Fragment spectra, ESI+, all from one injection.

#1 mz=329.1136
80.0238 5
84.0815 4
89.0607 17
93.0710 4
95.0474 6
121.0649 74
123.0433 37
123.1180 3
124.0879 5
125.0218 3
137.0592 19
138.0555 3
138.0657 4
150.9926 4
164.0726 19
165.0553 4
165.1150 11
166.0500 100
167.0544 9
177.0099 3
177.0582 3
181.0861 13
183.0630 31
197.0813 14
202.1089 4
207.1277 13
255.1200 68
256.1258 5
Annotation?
Tentative composition C17H17N2O5+. Another ion of the same compound would help confirm this. Retention time: 2.5 min.
Fragment ions: 84.0815 C5H10N+ | 121.0649 C8H9O+ | 123.0433 C7H7O2+ | 137.0592 C8H9O2+ | 166.0500 C8H8NO3+ | 181.0861 C10H13O3+ | 197.0813 C10H13O4+

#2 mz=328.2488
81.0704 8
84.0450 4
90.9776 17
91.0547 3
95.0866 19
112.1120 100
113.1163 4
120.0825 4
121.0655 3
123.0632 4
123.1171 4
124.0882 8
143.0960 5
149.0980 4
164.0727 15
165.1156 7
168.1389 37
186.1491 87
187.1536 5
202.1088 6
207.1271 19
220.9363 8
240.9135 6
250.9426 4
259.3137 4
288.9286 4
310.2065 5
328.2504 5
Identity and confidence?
Tentative composition C18H34NO4+. Retention time: 3.2 min.
Fragment ions: 81.0704 C6H9+ | 95.0866 C7H11+ | 112.1120 C7H14N+ | 123.1171 C9H15+ | 168.1389 C10H18NO+ | 186.1491 C10H20NO2+ | 328.2504 C18H34NO4+ (precursor)

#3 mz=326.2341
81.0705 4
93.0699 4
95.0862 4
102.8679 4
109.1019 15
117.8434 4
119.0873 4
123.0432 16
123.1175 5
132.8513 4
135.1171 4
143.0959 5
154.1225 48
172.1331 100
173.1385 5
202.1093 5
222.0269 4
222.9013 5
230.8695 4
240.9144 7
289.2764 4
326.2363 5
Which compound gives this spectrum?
Tentative composition C18H32NO4+. A better scan would help confirm this. Retention time: 3.4 min.
Fragment ions: 81.0705 C6H9+ | 93.0699 C7H9+ | 109.1019 C8H13+ | 123.0432 C7H7O2+ | 123.1175 C9H15+ | 135.1171 C10H15+ | 154.1225 C9H16NO+ | 172.1331 C9H18NO2+ | 326.2363 C18H32NO4+ (precursor)

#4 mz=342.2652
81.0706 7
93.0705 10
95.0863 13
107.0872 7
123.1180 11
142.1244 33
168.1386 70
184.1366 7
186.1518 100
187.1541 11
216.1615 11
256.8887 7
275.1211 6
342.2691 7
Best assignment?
Fragments with one fitting formula: 168.1386 C10H18NO+, 95.0863 C7H11+, 93.0705 C7H9+, 81.0706 C6H9+. Formula: undetermined. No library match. Retention time: 3.6 min.

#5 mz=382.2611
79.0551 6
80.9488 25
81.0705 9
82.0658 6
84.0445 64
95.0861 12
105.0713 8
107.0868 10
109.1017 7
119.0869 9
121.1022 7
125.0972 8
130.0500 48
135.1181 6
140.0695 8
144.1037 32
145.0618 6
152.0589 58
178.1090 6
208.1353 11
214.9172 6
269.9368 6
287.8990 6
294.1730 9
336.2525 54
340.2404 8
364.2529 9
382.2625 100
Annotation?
Fragments with one fitting formula: 130.0500 C5H8NO3+, 109.1017 C8H13+, 95.0861 C7H11+, 84.0445 C4H6NO+, 82.0658 C5H8N+, 81.0705 C6H9+, 79.0551 C6H7+. Possible markers: 84.0445 (glutamate or glutamine fragment). Formula: undetermined. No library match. Retention time: 3.7 min.

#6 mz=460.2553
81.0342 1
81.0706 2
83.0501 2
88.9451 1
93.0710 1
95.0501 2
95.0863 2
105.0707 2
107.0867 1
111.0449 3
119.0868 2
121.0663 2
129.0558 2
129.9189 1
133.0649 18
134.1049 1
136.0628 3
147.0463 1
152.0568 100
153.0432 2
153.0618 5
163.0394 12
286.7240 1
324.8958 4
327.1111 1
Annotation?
[M+H]+ of C23H33N5O5; probably C=C1C(COC(=O)CC(C)C)C(OC(=O)CCCCC)CC1n1cnc2c(=O)[nH]c(N)nc21 or a near isomer. Retention time: 3.8 min.
Chance of each structure for C23H33N5O5 [M+H]+: C=C1C(COC(=O)CC(C)C)C(OC(=O)CCCCC)CC1n1cnc2c(=O)[nH]c(N)nc21 (32%) | something else (68%)
Fragment ions: 133.0649 C9H9O+ | 152.0568 C5H6N5O+ | 163.0394 C9H7O3+

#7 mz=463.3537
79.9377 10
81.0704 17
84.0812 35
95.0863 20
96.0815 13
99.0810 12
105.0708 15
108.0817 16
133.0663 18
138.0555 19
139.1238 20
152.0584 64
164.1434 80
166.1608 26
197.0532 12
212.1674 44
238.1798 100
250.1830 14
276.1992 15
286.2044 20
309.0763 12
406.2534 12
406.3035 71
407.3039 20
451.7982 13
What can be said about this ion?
Fragments with one fitting formula: 164.1434 C11H18N+, 139.1238 C8H15N2+, 138.0555 C7H8NO2+, 108.0817 C7H10N+, 105.0708 C8H9+, 99.0810 C6H11O+, 96.0815 C6H10N+, 95.0863 C7H11+, 84.0812 C5H10N+, 81.0704 C6H9+. Possible markers: 84.0812 (lysine or pipecolate immonium). Formula: undetermined. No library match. Retention time: 3.9 min.

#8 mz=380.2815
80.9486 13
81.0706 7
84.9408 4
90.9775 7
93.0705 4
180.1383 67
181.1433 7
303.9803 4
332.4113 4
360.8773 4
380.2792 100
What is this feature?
Fragments with one fitting formula: 93.0705 C7H9+, 81.0706 C6H9+. Candidate ion formulas, none certain: C22H38NO4+ 0.30. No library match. Retention time: 3.9 min.

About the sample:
Organism or sample type: Zea mays
Mass spectrometer: Q-Exactive
Preparation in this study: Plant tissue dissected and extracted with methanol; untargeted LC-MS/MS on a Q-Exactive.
Treatment: untreated control
Extract: methanol
Material: corn plant tissue
Project: Corn-Bacillus Interaction V
Tags: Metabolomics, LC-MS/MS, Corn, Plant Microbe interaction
